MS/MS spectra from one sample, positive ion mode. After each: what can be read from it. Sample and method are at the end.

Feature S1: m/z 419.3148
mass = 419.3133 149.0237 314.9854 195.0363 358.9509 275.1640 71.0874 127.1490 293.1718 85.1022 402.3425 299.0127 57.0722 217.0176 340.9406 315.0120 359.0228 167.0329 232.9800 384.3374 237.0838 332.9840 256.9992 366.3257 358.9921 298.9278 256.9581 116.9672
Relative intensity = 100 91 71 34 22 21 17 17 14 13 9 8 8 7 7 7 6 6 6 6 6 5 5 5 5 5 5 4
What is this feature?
[M+H]+ of C26H42O4; probably Diisononyl phthalate, CC(C)CCCCCCOC(=O)c1ccccc1C(=O)OCCCCCCC(C)C or a near isomer. Retention 891 s.

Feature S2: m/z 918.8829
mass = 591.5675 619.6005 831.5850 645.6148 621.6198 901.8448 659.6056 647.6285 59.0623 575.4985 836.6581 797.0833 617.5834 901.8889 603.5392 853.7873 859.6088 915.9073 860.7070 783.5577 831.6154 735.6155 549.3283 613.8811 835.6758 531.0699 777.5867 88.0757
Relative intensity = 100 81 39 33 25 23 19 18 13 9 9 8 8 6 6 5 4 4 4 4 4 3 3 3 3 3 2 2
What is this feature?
Tentative composition C59H116NO5+. Retention 694 s.

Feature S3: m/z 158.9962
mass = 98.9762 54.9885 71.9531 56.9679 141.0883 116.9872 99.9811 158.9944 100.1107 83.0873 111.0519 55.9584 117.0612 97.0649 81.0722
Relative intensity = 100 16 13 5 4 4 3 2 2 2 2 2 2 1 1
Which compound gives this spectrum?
Reads as inorganic or metal-containing ion. Retention 977 s.

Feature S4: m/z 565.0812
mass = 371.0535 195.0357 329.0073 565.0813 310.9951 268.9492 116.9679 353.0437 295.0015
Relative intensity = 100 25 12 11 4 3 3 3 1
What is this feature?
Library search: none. Formula candidates: C27H22N2O8PS+ (100% of fragment height). Retention 897 s.

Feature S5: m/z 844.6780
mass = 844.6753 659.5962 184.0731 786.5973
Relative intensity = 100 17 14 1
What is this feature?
C48H95NO8P+; most likely C48H94NO8P as [M+H]+. No structure assigned. Retention 1062 s.
Peak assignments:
  m/z 184.0731 C5H15NO4P+
  m/z 659.5962 C43H79O4+ (C5H16NO4P lost)
  m/z 786.5973 C44H85NO8P+ (C4H10 lost)
  m/z 844.6753 C48H95NO8P+ (precursor)

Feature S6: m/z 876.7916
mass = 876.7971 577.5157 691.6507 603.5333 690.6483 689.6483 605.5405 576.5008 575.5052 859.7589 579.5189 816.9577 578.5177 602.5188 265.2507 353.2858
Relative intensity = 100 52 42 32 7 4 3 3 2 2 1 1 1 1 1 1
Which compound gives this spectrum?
Tentative composition C55H104NO6+. What was isolated is the M+2 isotope of that ion. Retention 957 s.

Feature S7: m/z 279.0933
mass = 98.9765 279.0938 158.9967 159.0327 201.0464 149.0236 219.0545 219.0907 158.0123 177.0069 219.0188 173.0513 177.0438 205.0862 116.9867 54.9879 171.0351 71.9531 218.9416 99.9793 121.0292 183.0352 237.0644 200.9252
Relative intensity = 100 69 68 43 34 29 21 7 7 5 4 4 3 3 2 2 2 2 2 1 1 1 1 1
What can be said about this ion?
Ion formula C18H16OP+; adduct and structure open. Much of the strong signal is not assigned to this ion. Retention 996 s.

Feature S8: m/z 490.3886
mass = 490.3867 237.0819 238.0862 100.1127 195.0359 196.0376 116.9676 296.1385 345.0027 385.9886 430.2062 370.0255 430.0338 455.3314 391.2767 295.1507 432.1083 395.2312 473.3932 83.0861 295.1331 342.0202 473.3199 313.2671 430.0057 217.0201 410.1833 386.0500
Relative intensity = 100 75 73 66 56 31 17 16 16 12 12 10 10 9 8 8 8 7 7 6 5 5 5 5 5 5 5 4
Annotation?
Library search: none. No confident formula. Low-mass fragments fit 100.1127 C6H14N+, 83.0861 C6H11+. Retention 960 s.

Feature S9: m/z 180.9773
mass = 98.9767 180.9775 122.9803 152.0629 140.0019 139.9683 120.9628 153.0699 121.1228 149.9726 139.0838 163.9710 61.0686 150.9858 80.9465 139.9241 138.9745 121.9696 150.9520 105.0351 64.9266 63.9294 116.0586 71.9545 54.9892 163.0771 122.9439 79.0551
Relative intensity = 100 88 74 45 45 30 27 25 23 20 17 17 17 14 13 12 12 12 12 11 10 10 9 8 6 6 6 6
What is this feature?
Reads as inorganic or metal-containing ion. Retention 755 s.

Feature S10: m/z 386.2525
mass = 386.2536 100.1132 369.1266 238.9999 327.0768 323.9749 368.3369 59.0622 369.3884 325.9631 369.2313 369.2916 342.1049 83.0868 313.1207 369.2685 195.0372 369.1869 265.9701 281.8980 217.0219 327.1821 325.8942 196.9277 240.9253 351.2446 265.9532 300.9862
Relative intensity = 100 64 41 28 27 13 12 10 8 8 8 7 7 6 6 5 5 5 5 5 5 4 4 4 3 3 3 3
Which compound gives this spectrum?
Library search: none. No confident formula. Low-mass fragments fit 100.1132 C6H14N+, 83.0868 C6H11+. Retention 952 s.

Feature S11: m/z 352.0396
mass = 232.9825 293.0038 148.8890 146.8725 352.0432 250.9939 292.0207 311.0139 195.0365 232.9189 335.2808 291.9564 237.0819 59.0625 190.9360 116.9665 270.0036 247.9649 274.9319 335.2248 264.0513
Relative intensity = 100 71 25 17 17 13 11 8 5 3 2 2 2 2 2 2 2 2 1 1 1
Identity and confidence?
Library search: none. Formula candidates: C9H16NNaO10P+ (62% of fragment height). Neutral losses: C2H4O2 to 292.0207. Retention 1043 s.

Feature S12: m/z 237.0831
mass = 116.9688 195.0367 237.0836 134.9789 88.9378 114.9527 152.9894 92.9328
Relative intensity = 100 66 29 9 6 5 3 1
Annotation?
Likely calcium adduct ion: CaC8H21O3S+. Retention 701 s.

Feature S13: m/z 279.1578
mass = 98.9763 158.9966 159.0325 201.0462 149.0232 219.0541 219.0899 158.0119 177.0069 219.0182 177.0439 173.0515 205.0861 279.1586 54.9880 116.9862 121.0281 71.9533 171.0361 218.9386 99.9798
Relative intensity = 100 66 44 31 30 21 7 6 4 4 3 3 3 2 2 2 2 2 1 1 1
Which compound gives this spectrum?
Likely calcium adduct ion: CaC10H27N2O4+. Retention 1010 s.

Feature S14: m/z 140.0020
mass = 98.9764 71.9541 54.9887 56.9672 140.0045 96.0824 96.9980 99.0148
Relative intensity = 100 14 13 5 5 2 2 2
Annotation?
Reads as inorganic or metal-containing ion. Retention 1086 s.

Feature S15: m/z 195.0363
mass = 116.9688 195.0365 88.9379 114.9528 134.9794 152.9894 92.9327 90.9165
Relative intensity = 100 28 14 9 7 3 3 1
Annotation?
Reads as inorganic or metal-containing ion. Retention 693 s.

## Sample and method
Sample origin: Mus musculus
Material: sciatic nerve
Time: 36 weeks of age
Treatment: control diet
Strain: BL6 (C57BL/6J)
Genotype: wild type
Method: QTOF positive mode
Dataset: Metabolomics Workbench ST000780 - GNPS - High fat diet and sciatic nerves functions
